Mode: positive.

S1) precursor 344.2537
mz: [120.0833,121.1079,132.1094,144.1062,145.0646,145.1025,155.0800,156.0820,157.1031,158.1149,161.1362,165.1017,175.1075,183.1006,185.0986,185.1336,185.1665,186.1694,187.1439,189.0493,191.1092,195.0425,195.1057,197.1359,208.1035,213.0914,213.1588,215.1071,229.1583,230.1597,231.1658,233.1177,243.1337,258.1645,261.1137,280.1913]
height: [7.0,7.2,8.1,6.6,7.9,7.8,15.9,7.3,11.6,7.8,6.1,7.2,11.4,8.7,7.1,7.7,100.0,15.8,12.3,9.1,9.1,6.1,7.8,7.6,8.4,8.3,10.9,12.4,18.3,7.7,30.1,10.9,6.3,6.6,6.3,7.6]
ion: [null,null,null,null,null,"C11H13+ loss of C6H21N3O4",null,null,"C12H13+ loss of C5H21N3O4",null,null,null,"C7H15N2O3+ loss of C10H19NO",null,null,"C14H17+ loss of C3H17N3O4","C10H21N2O+ loss of C7H13NO3",null,"C9H19N2O2+ loss of C8H15NO2",null,null,null,null,null,null,null,null,null,"C14H19N3+•",null,null,null,"C11H19N2O4+ loss of C6H15N",null,null,"C16H26NO3+ loss of CH8N2O"]
Result: Tentative composition C17H34N3O4+. Retention time: 3.0 min.
Chance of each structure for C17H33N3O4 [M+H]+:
  Ile-Val-Leu, CCC(C)C(N)C(=O)NC(C(=O)NC(CC(C)C)C(=O)O)C(C)C: 0.07
  Leu-Val-Leu, CC(C)CC(N)C(=O)NC(C(=O)NC(CC(C)C)C(=O)O)C(C)C: 0.05
  Ile-Val-Ile, CCC(C)C(N)C(=O)NC(C(=O)NC(C(=O)O)C(C)CC)C(C)C: 0.04
  Leu-Val-Ile, CCC(C)C(NC(=O)C(NC(=O)C(N)CC(C)C)C(C)C)C(=O)O: 0.03
  something else: 0.81

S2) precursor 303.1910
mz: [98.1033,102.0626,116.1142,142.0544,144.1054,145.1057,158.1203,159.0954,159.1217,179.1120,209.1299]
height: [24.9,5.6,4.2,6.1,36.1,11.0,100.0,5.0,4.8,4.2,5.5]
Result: Tentative composition C14H27N2O5+. A better scan would help confirm this. Much of the strong signal is not assigned to this ion. Retention time: 2.6 min.

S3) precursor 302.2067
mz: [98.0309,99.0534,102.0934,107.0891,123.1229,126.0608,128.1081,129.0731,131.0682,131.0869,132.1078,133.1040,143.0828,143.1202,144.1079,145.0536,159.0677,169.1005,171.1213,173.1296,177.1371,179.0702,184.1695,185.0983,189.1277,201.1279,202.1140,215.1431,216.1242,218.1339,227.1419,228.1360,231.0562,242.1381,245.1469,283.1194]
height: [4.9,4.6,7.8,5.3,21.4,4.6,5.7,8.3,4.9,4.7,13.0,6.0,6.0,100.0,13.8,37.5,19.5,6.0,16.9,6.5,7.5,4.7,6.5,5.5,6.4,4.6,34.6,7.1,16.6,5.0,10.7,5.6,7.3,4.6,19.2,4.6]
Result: Tentative composition C14H28N3O4+. A better scan would help confirm this. Much of the strong signal is not assigned to this ion. Retention time: 2.9 min.

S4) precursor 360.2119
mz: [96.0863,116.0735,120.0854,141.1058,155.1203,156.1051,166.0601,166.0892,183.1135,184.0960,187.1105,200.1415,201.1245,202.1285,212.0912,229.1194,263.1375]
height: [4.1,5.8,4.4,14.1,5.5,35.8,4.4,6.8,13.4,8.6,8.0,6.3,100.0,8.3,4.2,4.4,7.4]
ion: [null,null,null,null,null,null,null,null,"C9H15N2O2+ loss of C7H15NO4",null,null,null,"C9H17N2O3+ loss of C7H13NO3",null,null,"C10H17N2O4+ loss of C6H13NO2",null]
Result: Likely formula C16H29N3O6 ([M+H]+, ion C16H30N3O6+). Retention time: 2.9 min.

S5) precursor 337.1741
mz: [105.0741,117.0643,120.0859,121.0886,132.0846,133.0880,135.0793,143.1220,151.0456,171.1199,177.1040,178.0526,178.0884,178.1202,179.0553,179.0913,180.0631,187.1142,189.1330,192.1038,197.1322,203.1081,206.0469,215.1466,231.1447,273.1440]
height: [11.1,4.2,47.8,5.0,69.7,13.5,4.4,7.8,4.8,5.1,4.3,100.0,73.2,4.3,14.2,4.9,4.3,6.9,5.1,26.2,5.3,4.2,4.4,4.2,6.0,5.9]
ion: [null,null,null,null,null,null,null,null,null,null,"C10H13N2O+ loss of C7H12O4",null,"C10H12NO2+ loss of C7H13NO3",null,null,null,null,null,null,"C11H14NO2+ loss of C6H11NO3","C15H17+ loss of C2H8N2O5","C13H15O2+ loss of C4H10N2O3","C10H8NO4+ loss of C7H17NO",null,null,null]
Result: Likely formula C17H24N2O5 ([M+H]+, ion C17H25N2O5+). A better scan would help confirm this. Retention time: 3.1 min.

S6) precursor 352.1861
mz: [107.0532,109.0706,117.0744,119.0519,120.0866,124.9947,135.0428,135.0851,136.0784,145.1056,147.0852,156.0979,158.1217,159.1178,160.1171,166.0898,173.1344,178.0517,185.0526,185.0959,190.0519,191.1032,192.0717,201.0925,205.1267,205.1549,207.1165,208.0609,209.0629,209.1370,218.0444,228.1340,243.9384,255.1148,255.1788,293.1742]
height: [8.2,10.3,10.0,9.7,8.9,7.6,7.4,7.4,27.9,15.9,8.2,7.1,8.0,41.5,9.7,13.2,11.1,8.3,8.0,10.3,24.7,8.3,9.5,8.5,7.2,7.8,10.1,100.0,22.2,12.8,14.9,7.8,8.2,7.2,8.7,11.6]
ion: [null,null,null,null,null,null,null,null,null,null,null,null,null,"C12H15+ loss of C5H11N3O5",null,null,"C13H17+ loss of C4H9N3O5","C9H8NO3+ loss of C8H18N2O2",null,null,"C10H8NO3+ loss of C7H18N2O2","C7H15N2O4+ loss of C10H11NO",null,"C13H13O2+ loss of C4H13N3O3",null,"C9H21N2O3+ loss of C8H5NO2","C16H15+ loss of CH11N3O5","C10H10NO4+ loss of C7H16N2O",null,null,null,"C10H18N3O3+ loss of C7H8O2",null,"C15H15N2O2+ loss of C2H11NO3",null,"C15H23N3O3+•"]
Result: Likely formula C17H25N3O5 ([M+H]+, ion C17H26N3O5+). A better scan would help confirm this. Retention time: 2.7 min.
Chance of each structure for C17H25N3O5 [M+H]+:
  Ser-Val-Phe, CC(C)C(NC(=O)C(N)CO)C(=O)NC(Cc1ccccc1)C(=O)O: 0.16
  Val-Ser-Phe, CC(C)C(N)C(=O)NC(CO)C(=O)NC(Cc1ccccc1)C(=O)O: 0.08
  CC(C)C(NC(=O)C(O)CN)C(=O)NC(Cc1ccccc1)C(=O)O: 0.04
  something else: 0.72

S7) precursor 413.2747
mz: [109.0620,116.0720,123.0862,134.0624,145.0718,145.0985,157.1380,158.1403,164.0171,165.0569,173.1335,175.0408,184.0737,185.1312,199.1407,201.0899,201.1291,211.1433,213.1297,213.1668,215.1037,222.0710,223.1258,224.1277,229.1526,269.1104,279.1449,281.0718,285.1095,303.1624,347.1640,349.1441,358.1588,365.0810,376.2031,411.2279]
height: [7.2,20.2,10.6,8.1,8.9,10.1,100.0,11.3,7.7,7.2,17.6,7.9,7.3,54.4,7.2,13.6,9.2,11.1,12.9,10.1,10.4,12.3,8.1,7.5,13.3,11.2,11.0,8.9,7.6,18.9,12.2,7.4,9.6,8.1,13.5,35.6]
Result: Tentative composition C20H37N4O5+. Retention time: 3.1 min.

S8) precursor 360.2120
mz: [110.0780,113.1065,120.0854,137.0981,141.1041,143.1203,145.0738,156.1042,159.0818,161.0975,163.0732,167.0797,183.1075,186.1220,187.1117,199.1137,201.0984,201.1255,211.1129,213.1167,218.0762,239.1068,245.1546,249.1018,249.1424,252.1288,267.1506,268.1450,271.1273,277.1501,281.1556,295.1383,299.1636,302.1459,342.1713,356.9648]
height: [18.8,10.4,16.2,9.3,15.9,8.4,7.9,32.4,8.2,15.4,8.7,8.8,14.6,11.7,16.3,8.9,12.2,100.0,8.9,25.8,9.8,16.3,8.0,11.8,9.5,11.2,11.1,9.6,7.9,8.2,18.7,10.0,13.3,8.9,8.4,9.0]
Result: Tentative composition C16H30N3O6+. A better scan would help confirm this. Retention time: 3.0 min.

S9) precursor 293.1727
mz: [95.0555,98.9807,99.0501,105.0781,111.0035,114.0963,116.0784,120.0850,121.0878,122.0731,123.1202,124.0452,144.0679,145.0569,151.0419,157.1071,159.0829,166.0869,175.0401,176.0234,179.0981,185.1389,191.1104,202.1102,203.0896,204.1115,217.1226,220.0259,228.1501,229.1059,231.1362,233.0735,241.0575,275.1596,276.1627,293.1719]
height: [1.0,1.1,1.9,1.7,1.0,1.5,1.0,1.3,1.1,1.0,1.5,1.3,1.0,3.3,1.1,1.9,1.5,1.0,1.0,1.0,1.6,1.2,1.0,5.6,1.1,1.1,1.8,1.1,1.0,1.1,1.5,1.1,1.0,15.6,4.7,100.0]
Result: Tentative composition C15H26NaO4+. A better scan would help confirm this. Retention time: 2.8 min.

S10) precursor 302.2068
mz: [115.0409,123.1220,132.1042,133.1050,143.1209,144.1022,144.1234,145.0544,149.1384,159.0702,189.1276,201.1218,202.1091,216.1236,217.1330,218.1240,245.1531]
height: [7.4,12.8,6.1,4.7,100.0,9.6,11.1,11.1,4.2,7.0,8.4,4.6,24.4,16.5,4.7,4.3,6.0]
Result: Likely formula C14H27N3O4 ([M+H]+, ion C14H28N3O4+). Much of the strong signal is not assigned to this ion. Retention time: 2.9 min.

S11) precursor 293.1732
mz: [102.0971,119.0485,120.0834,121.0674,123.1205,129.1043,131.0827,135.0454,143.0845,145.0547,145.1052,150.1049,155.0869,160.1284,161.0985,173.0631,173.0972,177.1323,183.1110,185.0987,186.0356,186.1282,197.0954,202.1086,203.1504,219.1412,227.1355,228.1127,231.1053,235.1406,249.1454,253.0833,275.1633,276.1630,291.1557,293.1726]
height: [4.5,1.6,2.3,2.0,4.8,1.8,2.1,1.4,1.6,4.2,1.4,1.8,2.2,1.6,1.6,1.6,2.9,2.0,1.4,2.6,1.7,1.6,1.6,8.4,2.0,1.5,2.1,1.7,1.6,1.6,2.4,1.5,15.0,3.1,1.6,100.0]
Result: Tentative composition C15H26NaO4+. A better scan would help confirm this. Retention time: 2.8 min.

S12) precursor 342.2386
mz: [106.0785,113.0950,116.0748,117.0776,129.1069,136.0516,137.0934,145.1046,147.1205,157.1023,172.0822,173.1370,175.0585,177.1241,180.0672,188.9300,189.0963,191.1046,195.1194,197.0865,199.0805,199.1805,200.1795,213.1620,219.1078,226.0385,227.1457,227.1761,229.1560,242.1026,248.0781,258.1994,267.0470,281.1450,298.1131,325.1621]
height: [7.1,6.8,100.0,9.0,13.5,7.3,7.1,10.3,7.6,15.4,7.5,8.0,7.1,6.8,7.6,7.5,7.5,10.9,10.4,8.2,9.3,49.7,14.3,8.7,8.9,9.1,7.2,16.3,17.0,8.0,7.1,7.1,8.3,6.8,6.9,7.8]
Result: Likely formula C17H31N3O4 ([M+H]+, ion C17H32N3O4+). Retention time: 2.6 min.

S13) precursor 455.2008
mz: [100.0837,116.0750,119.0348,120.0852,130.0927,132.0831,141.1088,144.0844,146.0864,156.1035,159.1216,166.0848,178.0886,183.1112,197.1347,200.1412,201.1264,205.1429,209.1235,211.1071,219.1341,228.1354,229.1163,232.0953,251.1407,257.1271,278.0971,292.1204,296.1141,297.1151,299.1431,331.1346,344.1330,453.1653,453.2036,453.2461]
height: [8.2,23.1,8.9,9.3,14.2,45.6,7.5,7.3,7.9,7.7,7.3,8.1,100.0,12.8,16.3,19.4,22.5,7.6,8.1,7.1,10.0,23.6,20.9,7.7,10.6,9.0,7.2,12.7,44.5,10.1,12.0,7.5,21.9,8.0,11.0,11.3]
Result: Fragments with one fitting formula: 156.1035 C8H14NO2+. Retention time: 3.1 min.

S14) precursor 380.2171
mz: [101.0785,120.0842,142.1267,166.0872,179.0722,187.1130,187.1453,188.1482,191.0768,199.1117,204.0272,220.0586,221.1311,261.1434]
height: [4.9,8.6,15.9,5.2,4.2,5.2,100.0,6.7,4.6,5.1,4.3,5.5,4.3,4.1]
ion: [null,null,null,"C9H12NO2+","C10H11O3+","C13H15O+ loss of C6H15N3O4","C9H19N2O2+ loss of C10H11NO3",null,null,null,null,null,"C12H17N2O2+ loss of C7H13NO3",null]
Result: Tentative composition C19H30N3O5+. Retention time: 3.0 min.
Chance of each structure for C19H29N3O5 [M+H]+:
  Thr-Leu-Phe, CC(C)CC(NC(=O)C(N)C(C)O)C(=O)NC(Cc1ccccc1)C(=O)O: 0.14
  Thr-Ile-Phe, CCC(C)C(NC(=O)C(N)C(C)O)C(=O)NC(Cc1ccccc1)C(=O)O: 0.09
  something else: 0.77

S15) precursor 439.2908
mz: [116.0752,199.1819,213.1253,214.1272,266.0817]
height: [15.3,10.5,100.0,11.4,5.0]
ion: [null,"C11H23N2O+","C10H17N2O3+",null,null]
Result: [M+H]+ of C22H38N4O5; a weak lead is CCC(C)C(N)C(=O)NC(CC(C)C)C(=O)N1CCCC1C(=O)N1CCCC1C(=O)O or something close to it. Class: Polypeptides. Retention time: 2.8 min.
Chance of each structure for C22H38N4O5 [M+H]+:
  CCC(C)C(N)C(=O)NC(CC(C)C)C(=O)N1CCCC1C(=O)N1CCCC1C(=O)O: 0.15
  CCC(C)C(NC(=O)C(N)CC(C)C)C(=O)N1CCCC1C(=O)N1CCCC1C(=O)O (in silico): 0.06
  CC(C)CC(N)C(=O)NC(CC(C)C)C(=O)N1CCCC1C(=O)N1CCCC1C(=O)O (in silico): 0.05
  CCC(C)C(N)C(=O)NC(C(=O)N1CCCC1C(=O)N1CCCC1C(=O)O)C(C)CC (in silico): 0.04
  something else: 0.70

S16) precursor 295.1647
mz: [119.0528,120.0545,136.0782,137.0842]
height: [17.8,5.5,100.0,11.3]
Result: Ion formula C15H23N2O4+; adduct and structure open. A better scan would help confirm this. Much of the strong signal is not assigned to this ion. Retention time: 2.0 min.

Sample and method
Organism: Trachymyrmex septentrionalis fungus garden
MS platform: maXis
Sample metadata: material: fungus garden; extract: dichloromethane:methanol 2:1; treatment: PBS control; time: day 0
Data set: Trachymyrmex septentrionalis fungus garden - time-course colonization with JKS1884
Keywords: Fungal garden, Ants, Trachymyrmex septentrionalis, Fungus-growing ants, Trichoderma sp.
